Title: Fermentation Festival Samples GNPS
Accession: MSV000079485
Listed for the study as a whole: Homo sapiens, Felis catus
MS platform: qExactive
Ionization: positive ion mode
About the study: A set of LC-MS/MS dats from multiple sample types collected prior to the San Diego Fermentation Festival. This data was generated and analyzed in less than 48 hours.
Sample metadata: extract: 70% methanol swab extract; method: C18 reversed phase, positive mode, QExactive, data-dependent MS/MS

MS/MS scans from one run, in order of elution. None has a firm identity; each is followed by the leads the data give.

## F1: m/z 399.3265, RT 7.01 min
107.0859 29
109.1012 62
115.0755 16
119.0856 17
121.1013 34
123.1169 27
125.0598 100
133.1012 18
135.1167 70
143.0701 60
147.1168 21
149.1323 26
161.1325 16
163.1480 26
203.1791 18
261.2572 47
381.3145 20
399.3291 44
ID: Small ions: 163.1480 C12H19+, 161.1325 C12H17+, 149.1323 C11H17+, 147.1168 C11H15+, 135.1167 C10H15+, 133.1012 C10H13+, 125.0598 C7H9O2+, 123.1169 C9H15+, 121.1013 C9H13+, 119.0856 C9H11+, 115.0755 C6H11O2+, 109.1012 C8H13+, 107.0859 C8H11+.

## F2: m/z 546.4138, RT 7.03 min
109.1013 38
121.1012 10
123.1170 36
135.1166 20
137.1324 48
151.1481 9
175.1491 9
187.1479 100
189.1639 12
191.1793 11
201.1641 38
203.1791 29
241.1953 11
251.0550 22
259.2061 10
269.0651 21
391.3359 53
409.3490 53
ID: Small ions: 151.1481 C11H19+, 137.1324 C10H17+, 135.1166 C10H15+, 123.1170 C9H15+, 121.1012 C9H13+, 109.1013 C8H13+.

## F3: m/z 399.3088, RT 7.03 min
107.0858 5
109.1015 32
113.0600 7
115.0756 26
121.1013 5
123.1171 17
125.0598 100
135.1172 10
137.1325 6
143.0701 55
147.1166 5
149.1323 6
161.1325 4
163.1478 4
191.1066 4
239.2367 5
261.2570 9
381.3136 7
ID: Small ions: 149.1323 C11H17+, 143.0701 C7H11O3+, 137.1325 C10H17+, 135.1172 C10H15+, 125.0598 C7H9O2+, 123.1171 C9H15+, 121.1013 C9H13+, 115.0756 C6H11O2+, 113.0600 C6H9O2+, 109.1015 C8H13+, 107.0858 C8H11+.

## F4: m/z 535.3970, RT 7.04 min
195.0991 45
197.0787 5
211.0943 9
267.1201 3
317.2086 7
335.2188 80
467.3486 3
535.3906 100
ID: Unassigned.

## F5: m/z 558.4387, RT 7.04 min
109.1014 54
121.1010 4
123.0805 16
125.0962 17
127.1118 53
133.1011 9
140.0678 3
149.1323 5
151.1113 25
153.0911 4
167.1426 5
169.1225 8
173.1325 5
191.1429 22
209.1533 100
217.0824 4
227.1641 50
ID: Small ions: 173.1325 C13H17+, 169.1225 C10H17O2+, 133.1011 C10H13+, 127.1118 C8H15O+, 125.0962 C8H13O+, 123.0805 C8H11O+, 109.1014 C8H13+.

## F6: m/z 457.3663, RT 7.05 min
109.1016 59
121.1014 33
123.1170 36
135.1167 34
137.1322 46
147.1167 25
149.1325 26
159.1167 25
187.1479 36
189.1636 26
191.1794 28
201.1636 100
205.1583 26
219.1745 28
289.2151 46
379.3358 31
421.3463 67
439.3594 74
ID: Small ions: 159.1167 C12H15+, 149.1325 C11H17+, 147.1167 C11H15+, 137.1322 C10H17+, 135.1167 C10H15+, 123.1170 C9H15+, 121.1014 C9H13+, 109.1016 C8H13+.

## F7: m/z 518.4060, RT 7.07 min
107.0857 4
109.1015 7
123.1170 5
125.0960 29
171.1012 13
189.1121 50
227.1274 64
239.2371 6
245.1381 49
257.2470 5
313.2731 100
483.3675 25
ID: Small ions: 125.0960 C8H13O+, 109.1015 C8H13+.

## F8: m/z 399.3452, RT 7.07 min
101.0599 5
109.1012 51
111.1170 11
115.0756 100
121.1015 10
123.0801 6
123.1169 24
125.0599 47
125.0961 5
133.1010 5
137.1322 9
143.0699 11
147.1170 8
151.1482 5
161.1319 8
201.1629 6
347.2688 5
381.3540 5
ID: Small ions: 161.1319 C12H17+, 151.1482 C11H19+, 147.1170 C11H15+, 137.1322 C10H17+, 133.1010 C10H13+, 125.0599 C7H9O2+, 123.1169 C9H15+, 121.1015 C9H13+, 115.0756 C6H11O2+, 111.1170 C8H15+, 109.1012 C8H13+, 101.0599 C5H9O2+.
